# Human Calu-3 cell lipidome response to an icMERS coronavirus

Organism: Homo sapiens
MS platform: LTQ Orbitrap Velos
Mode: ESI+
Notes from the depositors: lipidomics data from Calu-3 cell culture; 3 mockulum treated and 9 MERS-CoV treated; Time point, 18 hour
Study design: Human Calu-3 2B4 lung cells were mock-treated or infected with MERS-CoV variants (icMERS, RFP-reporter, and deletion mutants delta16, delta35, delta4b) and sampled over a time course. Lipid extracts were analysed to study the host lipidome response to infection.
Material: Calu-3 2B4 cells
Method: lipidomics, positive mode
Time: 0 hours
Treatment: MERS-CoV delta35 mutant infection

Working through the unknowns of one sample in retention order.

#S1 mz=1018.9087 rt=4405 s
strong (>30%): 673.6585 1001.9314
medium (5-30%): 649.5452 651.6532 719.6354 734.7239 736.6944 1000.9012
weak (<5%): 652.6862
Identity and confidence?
Ion formula probably C67H120NO5+. This scan alone may not settle the call.

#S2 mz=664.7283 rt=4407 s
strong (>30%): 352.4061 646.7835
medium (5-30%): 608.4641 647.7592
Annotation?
Reads as inorganic or metal-containing ion. Estimated probability 0.80.

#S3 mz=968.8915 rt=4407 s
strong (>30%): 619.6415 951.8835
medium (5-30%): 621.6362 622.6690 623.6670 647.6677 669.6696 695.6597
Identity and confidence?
Ion formula probably C63H118NO5+. This scan alone may not settle the call.

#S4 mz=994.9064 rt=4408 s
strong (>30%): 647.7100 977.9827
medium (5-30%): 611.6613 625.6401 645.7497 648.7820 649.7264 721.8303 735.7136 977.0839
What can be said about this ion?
Ion formula probably C65H120NO5+. This ion alone may not settle the call.

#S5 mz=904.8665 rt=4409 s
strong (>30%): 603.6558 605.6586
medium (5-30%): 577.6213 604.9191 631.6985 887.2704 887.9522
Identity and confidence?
Ion formula probably C58H114NO5+. This scan alone may not settle the call. Estimated probability 0.69.
Peaks: 605.6586: C42H85O+

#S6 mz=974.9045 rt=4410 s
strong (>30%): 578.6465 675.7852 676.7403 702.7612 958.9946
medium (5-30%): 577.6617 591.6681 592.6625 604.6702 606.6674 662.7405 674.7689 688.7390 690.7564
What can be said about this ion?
The ion is C62H120NO6+. This scan alone may not settle the call.

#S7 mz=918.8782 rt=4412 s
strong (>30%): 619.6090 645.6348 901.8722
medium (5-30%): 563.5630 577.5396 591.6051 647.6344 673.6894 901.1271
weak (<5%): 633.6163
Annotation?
Ion formula probably C59H116NO5+.

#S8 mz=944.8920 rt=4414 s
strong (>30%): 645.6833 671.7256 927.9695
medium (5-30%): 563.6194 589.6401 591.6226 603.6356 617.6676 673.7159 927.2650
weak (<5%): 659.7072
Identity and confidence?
Ion formula probably C61H118NO5+. This scan alone may not settle the call.

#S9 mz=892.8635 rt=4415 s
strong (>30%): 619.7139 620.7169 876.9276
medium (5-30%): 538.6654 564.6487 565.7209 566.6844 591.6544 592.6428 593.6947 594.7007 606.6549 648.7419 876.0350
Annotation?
Ion formula probably C57H114NO5+.

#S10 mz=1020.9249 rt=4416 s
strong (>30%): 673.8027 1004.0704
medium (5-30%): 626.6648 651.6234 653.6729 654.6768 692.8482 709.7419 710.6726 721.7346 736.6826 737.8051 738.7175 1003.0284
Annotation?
Ion formula probably C67H122NO5+. This scan alone may not settle the call.

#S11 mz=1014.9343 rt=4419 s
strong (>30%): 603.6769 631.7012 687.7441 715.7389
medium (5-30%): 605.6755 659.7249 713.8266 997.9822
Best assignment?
Ion formula probably C65H124NO6+.

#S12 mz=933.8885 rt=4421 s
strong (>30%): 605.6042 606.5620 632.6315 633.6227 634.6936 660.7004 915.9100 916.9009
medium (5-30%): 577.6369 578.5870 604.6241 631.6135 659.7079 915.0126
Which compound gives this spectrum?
Ion formula probably C59H117N2O5+. This scan alone may not settle the call. Estimated probability 0.75.
Peaks: 660.7004: C45H90NO+ | 659.7079: C46H91O+ | 632.6315: C42H82NO2+ | 631.6135: C41H79N2O2+ | 578.5870: C38H76NO2+ | 577.6369: C39H81N2+

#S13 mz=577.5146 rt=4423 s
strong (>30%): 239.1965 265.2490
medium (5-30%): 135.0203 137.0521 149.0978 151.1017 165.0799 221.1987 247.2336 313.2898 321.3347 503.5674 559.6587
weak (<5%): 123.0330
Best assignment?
Ion formula probably C37H69O4+.

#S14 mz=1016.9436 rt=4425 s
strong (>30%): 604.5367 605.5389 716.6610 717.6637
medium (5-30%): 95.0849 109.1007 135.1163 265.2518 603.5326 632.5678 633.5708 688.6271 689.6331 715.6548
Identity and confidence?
Ion formula probably C65H124NO6+. What was isolated is the M+2 isotope of that ion. Estimated probability 0.67.

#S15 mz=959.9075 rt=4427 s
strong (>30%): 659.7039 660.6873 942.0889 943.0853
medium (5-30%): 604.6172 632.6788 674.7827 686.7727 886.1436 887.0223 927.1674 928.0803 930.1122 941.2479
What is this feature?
Ion formula probably C61H119N2O5+. This ion alone may not settle the call.

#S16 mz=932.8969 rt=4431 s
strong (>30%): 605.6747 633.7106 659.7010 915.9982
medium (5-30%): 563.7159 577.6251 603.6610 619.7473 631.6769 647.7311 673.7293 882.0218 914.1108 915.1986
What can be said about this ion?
Ion formula probably C60H118NO5+. This scan alone may not settle the call.

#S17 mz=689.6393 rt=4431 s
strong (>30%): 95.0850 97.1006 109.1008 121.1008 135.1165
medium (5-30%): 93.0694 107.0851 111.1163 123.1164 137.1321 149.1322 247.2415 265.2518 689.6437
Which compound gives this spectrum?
Ion formula probably C45H85O4+.
Peaks: 689.6437: C45H85O4+ (precursor) | 265.2518: C18H33O+ | 247.2415: C18H31+ | 149.1322: C11H17+ | 137.1321: C10H17+ | 135.1165: C10H15+ | 123.1164: C9H15+ | 121.1008: C9H13+ | 111.1163: C8H15+ | 109.1008: C8H13+ | 107.0851: C8H11+ | 97.1006: C7H13+ | 95.0850: C7H11+ | 93.0694: C7H9+

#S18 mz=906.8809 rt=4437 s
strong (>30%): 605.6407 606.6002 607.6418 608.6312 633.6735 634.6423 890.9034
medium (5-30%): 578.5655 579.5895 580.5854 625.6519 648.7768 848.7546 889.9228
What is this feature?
Ion formula probably C58H116NO5+. This scan alone may not settle the call.

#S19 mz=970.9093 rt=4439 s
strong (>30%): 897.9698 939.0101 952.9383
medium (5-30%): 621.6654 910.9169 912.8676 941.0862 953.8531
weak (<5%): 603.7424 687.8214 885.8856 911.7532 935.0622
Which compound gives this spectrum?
Ion formula probably C63H120NO5+. This scan alone may not settle the call. Much of the strong signal is not assigned to this ion.

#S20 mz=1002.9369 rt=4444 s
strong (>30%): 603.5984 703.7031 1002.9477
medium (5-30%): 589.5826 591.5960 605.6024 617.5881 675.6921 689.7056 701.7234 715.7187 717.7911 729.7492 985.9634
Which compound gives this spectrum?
Ion formula probably C64H124NO6+.

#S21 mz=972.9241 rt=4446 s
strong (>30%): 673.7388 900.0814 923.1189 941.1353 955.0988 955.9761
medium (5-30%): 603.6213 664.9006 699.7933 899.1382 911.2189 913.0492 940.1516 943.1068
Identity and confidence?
Ion formula probably C63H122NO5+. This scan alone may not settle the call. Much of the strong signal is not assigned to this ion.

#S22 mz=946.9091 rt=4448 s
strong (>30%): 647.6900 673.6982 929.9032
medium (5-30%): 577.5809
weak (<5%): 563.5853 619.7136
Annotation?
Ion formula probably C61H120NO5+.

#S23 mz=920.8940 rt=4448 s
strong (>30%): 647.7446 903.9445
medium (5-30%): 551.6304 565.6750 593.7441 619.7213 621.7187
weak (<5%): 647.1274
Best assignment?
Ion formula probably C59H118NO5+. This scan alone may not settle the call.

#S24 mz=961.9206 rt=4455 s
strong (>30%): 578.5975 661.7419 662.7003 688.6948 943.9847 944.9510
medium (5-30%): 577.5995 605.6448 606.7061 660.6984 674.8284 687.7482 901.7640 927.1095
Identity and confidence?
Ion formula probably C61H121N2O5+. This ion alone may not settle the call. Estimated probability 0.50.
Peaks: 688.6948: C46H90NO2+ | 687.7482: C47H95N2+ | 660.6984: C45H90NO+ | 577.5995: C38H77N2O+

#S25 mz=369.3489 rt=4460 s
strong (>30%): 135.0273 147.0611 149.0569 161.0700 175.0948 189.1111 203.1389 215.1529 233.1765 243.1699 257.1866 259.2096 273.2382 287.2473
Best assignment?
The ion is C27H45+. This scan alone may not settle the call. Much of the strong signal is not assigned to this ion.

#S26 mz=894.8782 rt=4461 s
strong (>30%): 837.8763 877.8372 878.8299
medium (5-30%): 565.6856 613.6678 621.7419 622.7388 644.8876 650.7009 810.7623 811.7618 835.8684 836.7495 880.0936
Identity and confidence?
Ion formula probably C57H116NO5+. This scan alone may not settle the call.

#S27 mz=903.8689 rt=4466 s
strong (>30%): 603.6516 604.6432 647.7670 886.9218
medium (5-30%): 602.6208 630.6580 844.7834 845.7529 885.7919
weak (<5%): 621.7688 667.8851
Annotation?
Ion formula probably C59H115O5+. This ion alone may not settle the call. Much of the strong signal is not assigned to this ion.

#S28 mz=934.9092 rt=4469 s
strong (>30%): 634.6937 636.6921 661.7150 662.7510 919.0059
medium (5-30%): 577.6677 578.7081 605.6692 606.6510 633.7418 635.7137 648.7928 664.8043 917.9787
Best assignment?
Ion formula probably C60H120NO5+. This scan alone may not settle the call.

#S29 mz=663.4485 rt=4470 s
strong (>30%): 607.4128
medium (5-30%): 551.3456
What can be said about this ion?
The ion is C42H64O4P+. This scan alone may not settle the call. Much of the strong signal is not assigned to this ion.
